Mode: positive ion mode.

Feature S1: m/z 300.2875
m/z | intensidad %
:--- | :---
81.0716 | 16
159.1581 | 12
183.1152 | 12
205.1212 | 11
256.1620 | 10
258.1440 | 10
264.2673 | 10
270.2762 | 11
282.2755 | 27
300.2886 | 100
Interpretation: Ion formula C18H38NO2+; adduct and structure open. It comes off at 6.7 min.

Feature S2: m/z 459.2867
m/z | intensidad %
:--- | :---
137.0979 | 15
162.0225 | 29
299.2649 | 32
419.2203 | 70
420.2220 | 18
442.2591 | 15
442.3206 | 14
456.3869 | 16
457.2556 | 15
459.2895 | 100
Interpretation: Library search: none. No confident formula. Precursor loses NH3 to 442.2591. It comes off at 7.1 min.

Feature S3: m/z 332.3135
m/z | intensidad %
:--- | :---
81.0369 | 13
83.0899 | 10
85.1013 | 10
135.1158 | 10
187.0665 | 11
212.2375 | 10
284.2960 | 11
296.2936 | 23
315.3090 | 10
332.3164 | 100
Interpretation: Tentative composition C19H42NO3+. It comes off at 7.2 min.

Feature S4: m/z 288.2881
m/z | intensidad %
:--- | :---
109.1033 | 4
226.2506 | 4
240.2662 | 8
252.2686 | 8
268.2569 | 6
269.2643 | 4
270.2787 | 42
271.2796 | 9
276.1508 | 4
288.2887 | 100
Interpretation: Likely formula C17H37NO2 ([M+H]+, ion C17H38NO2+). It comes off at 6.8 min.
Fragment ions: 240.2662 C16H34N+ (loss of CH4O2) | 252.2686 C17H34N+ (loss of 2 H2O) | 270.2787 C17H36NO+ (loss of H2O) | 288.2887 C17H38NO2+ (precursor)

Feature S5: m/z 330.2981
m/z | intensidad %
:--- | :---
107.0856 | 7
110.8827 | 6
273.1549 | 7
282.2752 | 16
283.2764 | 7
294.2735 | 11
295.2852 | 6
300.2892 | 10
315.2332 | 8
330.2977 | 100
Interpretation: Ion formula C19H40NO3+; adduct and structure open. It comes off at 7.2 min.

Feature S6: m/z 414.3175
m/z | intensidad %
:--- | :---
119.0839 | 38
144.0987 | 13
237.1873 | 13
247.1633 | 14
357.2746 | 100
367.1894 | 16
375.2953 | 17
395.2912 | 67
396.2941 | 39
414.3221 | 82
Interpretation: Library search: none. No confident formula. It comes off at 6.8 min.

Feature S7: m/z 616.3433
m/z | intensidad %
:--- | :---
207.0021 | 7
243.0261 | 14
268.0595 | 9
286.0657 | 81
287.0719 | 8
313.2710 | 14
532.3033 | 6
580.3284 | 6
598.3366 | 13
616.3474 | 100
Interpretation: Likely formula C27H54NO12P ([M+H]+, ion C27H55NO12P+). It comes off at 7.3 min.

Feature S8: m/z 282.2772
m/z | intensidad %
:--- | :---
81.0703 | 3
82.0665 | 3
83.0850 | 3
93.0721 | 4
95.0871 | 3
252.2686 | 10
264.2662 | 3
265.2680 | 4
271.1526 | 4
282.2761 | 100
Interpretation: Ion formula C18H36NO+; adduct and structure open. It comes off at 7.0 min.

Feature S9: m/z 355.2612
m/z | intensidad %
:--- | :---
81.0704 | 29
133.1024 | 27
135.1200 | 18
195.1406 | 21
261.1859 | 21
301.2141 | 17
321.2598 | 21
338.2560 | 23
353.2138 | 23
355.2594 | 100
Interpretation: Ion formula C24H35O2+; adduct and structure open. A better scan would help confirm this. It comes off at 6.7 min.

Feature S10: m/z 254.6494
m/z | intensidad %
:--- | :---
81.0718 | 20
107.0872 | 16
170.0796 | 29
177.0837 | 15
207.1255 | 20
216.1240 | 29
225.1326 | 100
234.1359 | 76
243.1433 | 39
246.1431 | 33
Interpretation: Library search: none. No confident formula. It comes off at 7.0 min.

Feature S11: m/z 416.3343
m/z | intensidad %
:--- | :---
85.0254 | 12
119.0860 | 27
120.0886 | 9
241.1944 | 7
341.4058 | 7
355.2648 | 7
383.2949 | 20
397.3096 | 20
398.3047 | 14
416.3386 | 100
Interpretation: Tentative composition C23H46NO5+. A better scan would help confirm this. It comes off at 7.2 min.

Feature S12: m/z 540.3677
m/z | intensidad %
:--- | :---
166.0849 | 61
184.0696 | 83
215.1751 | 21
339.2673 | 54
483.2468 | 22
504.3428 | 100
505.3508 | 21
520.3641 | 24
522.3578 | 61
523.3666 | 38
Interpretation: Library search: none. No confident formula. Precursor loses H2O to 522.3578, HF to 520.3641. It comes off at 7.3 min.

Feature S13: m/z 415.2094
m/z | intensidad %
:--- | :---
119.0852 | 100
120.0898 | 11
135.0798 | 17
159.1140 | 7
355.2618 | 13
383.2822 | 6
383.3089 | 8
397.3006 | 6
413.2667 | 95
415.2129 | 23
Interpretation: Likely formula C24H30O6 ([M+H]+, ion C24H31O6+). It comes off at 6.6 min.

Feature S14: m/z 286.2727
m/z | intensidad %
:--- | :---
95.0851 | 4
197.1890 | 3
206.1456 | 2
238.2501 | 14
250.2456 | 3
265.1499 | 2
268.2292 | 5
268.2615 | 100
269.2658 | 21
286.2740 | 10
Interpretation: Likely formula C17H35NO2 ([M+H]+, ion C17H36NO2+). A better scan would help confirm this. It comes off at 6.6 min.
Fragment ions: 95.0851 C7H11+ (loss of C10H25NO2) | 268.2615 C17H34NO+ (loss of H2O) | 286.2740 C17H36NO2+ (precursor)

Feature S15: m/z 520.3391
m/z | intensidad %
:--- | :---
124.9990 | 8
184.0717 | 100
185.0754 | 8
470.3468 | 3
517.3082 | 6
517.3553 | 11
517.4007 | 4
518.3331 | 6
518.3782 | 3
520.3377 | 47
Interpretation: Likely formula C26H50NO7P ([M+H]+, ion C26H51NO7P+). Likely class: Glycerophospholipids. It comes off at 7.2 min.
Fragment ions: 124.9990 C2H6O4P+ | 184.0717 C5H15NO4P+ | 520.3377 C26H51NO7P+ (precursor)

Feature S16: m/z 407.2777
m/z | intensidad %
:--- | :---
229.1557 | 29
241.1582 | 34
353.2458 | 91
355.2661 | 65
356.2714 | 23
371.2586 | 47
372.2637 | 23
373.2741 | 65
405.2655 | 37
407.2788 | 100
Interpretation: Likely formula C24H38O5 ([M+H]+, ion C24H39O5+). It comes off at 6.7 min.

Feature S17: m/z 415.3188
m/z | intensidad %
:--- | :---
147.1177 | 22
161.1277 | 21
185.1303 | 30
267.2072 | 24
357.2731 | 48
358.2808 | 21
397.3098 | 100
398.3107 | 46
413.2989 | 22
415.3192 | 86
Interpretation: Ion formula C27H43O3+; adduct and structure open. Some main peaks are unassigned, so the spectrum may be mixed. It comes off at 7.1 min.

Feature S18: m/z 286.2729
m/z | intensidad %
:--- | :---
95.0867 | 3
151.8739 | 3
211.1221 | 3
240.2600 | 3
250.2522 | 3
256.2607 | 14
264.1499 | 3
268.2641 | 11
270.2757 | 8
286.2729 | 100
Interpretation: Ion formula C17H36NO2+; adduct and structure open. A better scan would help confirm this. It comes off at 7.0 min.

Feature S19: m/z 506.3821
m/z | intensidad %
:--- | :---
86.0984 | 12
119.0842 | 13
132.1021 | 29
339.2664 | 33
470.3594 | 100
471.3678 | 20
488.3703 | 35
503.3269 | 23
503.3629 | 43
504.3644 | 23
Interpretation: Likely formula C30H51NO5 ([M+H]+, ion C30H52NO5+). Likely class: Steroids and steroid derivatives. It comes off at 7.2 min.
Ranked candidates for C30H51NO5 [M+H]+: leucinodeoxycholic acid, CC(C)CC(NC(=O)CCC(C)C1CCC2C3CCC4CC(O)CCC4(C)C3CC(O)C12C)C(=O)O 0.10 | CC(CCC(=O)NCCCCCC(=O)O)C1CCC2C3C(O)CC4CC(O)CCC4(C)C3CCC12C 0.06 | COC(=O)C(NC(=O)CCC(C)C1CCC2C3CC(O)C4CC(O)CCC4(C)C3CCC12C)C(C)C 0.04 | CC(C)CC(NC(=O)CCC(C)C1CCC2C3CC(O)C4CC(O)CCC4(C)C3CCC12C)C(=O)O (in silico) 0.04 | not listed 0.76
Fragment ions: 119.0842 C9H11+ | 132.1021 C6H14NO2+ | 470.3594 C30H48NO3+ (loss of 2 H2O) | 471.3678 C30H49NO3+• | 488.3703 C30H50NO4+ (loss of H2O)

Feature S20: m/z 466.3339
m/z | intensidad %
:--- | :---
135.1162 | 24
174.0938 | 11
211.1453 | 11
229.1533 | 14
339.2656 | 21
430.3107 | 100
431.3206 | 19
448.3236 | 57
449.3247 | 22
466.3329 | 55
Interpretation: Tentative composition C27H48NO3S+. Likely class: Steroids and steroid derivatives. It comes off at 7.1 min.
Ranked candidates for C27H47NO3S [M+H]+: CSCCNC(=O)CCC(C)C1CCC2C3CCC4CC(O)CCC4(C)C3CC(O)C12C 0.38 | CSCCNC(=O)CCC(C)C1CCC2C3C(O)CC4CC(O)CCC4(C)C3CCC12C 0.04 | not listed 0.58
Fragment ions: 135.1162 C10H15+ | 174.0938 C8H16NOS+ | 339.2656 C24H35O+ (loss of C3H13NO2S) | 430.3107 C27H44NOS+ (loss of 2 H2O) | 431.3206 C27H45NOS+• | 448.3236 C27H46NO2S+ (loss of H2O) | 466.3329 C27H48NO3S+ (precursor)

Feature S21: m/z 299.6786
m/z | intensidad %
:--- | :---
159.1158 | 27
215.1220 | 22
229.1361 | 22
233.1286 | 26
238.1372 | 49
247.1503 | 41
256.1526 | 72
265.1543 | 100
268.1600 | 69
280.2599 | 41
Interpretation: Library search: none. No confident formula. It comes off at 6.7 min.

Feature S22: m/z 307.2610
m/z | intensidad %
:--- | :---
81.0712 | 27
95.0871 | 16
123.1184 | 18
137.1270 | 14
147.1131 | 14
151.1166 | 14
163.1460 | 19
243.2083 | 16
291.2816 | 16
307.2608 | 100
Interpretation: Ion formula C20H35O2+; adduct and structure open. Some main peaks are unassigned, so the spectrum may be mixed. It comes off at 7.0 min.

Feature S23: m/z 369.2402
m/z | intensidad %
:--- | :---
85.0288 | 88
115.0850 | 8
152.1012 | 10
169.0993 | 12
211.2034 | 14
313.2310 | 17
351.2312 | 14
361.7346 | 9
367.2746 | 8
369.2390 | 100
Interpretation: Tentative composition C24H33O3+. It comes off at 7.2 min.
Fragment ions: 85.0288 C4H5O2+ | 351.2312 C24H31O2+ (loss of H2O) | 369.2390 C24H33O3+ (precursor)

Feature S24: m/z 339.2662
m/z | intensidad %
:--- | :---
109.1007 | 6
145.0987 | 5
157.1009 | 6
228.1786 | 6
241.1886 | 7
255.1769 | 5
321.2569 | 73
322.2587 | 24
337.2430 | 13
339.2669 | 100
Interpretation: Tentative composition C24H35O+. It comes off at 6.9 min.
Fragment ions: 109.1007 C8H13+ | 157.1009 C12H13+ (loss of C12H22O) | 321.2569 C24H33+ (loss of H2O) | 339.2669 C24H35O+ (precursor)

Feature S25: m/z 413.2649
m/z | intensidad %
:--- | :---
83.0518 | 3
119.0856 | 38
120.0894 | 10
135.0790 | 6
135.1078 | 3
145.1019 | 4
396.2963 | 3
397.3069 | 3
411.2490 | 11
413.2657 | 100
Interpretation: Tentative composition C24H38NaO4+. It comes off at 6.5 min.
Fragment ions: 119.0856 C9H11+ | 135.0790 C9H11O+ | 413.2657 C24H38NaO4+ (precursor)

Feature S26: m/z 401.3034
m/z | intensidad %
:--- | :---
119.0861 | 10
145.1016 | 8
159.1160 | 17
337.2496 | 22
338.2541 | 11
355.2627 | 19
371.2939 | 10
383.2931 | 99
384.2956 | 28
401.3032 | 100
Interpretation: Tentatively CCOC(=O)CCC(C)C1CCC2C3C(O)C(O)C4CC(O)CCC4(C)C3CCC12C or a related isomer (C26H44O5, [M+H-2H2O]+). Likely class: Steroids and steroid derivatives. It comes off at 6.7 min.
Ranked candidates for C26H44O5 [M+H-2H2O]+: CCOC(=O)CCC(C)C1CCC2C3C(O)C(O)C4CC(O)CCC4(C)C3CCC12C 0.40 | not listed 0.60
Fragment ions: 119.0861 C9H11+ | 145.1016 C11H13+ | 159.1160 C12H15+ | 337.2496 C24H33O+ (loss of C2H8O2) | 355.2627 C24H35O2+ (loss of C2H6O) | 371.2939 C25H39O2+ (loss of CH2O) | 383.2931 C26H39O2+ (loss of H2O) | 401.3032 C26H41O3+ (precursor)

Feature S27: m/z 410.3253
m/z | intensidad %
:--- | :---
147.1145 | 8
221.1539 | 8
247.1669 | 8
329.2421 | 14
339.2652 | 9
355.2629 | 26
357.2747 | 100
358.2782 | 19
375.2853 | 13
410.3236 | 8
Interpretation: Ion formula C24H44NO4+; adduct and structure open. Some main peaks are unassigned, so the spectrum may be mixed. It comes off at 7.1 min.

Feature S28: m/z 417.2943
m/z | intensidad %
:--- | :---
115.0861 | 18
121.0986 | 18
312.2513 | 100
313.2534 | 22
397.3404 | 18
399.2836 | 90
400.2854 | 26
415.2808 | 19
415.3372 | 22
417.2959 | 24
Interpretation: Tentative composition C21H41N2O6+. A better scan would help confirm this. It comes off at 7.3 min.

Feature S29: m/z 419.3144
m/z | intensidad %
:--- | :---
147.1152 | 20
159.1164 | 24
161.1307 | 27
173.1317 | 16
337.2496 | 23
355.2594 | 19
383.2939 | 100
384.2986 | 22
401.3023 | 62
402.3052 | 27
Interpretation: Likely formula C26H42O4 ([M+H]+, ion C26H43O4+). Likely class: Steroids and steroid derivatives. It comes off at 6.6 min.
Fragment ions: 159.1164 C12H15+ | 173.1317 C13H17+ | 337.2496 C24H33O+ (loss of C2H10O3) | 383.2939 C26H39O2+ (loss of 2 H2O) | 401.3023 C26H41O3+ (loss of H2O)

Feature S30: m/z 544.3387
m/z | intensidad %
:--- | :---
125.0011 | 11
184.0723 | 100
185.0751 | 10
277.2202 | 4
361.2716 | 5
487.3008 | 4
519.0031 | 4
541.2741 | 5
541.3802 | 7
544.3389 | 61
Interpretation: Likely formula C28H50NO7P ([M+H]+, ion C28H51NO7P+). Likely class: Glycerophospholipids. It comes off at 7.3 min.
Fragment ions: 184.0723 C5H15NO4P+ | 361.2716 C23H37O3+ (loss of C5H14NO4P) | 544.3389 C28H51NO7P+ (precursor)

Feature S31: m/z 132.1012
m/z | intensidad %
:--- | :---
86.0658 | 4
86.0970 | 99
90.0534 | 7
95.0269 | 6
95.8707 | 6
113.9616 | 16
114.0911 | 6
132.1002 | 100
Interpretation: Tentatively Leucine, CC(C)CC(N)C(=O)O or a related isomer (C6H13NO2, [M+H]+). Likely class: Carboxylic acids and derivatives. A better scan would help confirm this. It comes off at 7.3 min.
Ranked candidates for C6H13NO2 [M+H]+: Leucine, CC(C)CC(N)C(=O)O 0.57 | Isoleucine, CCC(C)C(N)C(=O)O 0.06 | not listed 0.37
Fragment ions: 86.0970 C5H12N+ (loss of CH2O2) | 114.0911 C6H12NO+ (loss of H2O) | 132.1002 C6H14NO2+ (precursor)

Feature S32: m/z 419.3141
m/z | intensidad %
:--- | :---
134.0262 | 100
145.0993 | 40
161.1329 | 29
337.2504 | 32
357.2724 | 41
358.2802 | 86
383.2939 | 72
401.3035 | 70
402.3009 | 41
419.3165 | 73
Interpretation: Ion formula C26H43O4+; adduct and structure open. Some main peaks are unassigned, so the spectrum may be mixed. It comes off at 7.1 min.

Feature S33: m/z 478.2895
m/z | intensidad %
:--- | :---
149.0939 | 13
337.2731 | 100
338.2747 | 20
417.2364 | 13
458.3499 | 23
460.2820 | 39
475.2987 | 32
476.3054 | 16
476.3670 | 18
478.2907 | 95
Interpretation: Tentative composition C23H45NO7P+. Likely class: Glycerophospholipids. It comes off at 7.3 min.
Fragment ions: 337.2731 C21H37O3+ (loss of C2H8NO4P) | 417.2364 C21H38O6P+ (loss of C2H7NO) | 460.2820 C23H43NO6P+ (loss of H2O) | 478.2907 C23H45NO7P+ (precursor)

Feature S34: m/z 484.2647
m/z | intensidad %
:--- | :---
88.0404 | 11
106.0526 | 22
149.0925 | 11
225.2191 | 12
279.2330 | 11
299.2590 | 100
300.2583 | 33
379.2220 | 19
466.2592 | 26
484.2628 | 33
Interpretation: A weak lead: LPS 15:0, C21H42NO9P, [M+H]+. It comes off at 7.1 min.
Fragment ions: 225.2191 C15H29O+ | 299.2590 C18H35O3+ (loss of C3H8NO6P) | 379.2220 C18H36O6P+ (loss of C3H7NO3) | 484.2628 C21H43NO9P+ (precursor)

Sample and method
Source: Mus musculus
Acquired on: maXis
Material: feces
Antibiotics: none
Strain: C57Bl/6
Treatment: high-fat diet
Health: T1d, NASH driven HCC
Time: 6 months
Extract: ethanol-water (9:1)
Method: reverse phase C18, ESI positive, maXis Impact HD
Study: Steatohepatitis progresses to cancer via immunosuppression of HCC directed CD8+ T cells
